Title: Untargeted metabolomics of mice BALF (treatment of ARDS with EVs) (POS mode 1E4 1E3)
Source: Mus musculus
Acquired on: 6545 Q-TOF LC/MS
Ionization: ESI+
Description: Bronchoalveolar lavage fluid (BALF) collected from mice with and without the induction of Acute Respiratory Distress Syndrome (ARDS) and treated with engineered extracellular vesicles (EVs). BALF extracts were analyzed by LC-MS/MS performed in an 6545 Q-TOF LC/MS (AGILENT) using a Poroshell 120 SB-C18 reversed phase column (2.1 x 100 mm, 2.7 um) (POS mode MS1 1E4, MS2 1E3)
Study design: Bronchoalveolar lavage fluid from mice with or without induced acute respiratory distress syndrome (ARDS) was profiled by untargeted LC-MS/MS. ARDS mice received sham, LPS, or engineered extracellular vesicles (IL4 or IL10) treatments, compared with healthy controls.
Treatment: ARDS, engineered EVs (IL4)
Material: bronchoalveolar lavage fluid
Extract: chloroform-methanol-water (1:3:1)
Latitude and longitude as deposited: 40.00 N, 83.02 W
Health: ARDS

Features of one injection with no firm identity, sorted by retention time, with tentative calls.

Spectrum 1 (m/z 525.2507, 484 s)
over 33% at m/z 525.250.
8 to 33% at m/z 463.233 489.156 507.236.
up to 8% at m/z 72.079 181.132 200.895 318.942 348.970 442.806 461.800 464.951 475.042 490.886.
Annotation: Ion formula probably C30H37O8+.

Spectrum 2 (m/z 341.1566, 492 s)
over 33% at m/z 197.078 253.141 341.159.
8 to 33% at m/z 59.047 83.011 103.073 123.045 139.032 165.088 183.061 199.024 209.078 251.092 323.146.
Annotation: Ranked ion formulas (unconfirmed): C15H26NaO7+ (score 0.29, explains 58%).

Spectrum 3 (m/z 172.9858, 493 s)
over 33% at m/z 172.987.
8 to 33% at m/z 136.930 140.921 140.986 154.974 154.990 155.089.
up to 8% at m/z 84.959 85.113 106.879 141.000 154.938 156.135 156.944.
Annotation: Reads as inorganic or metal-containing ion.
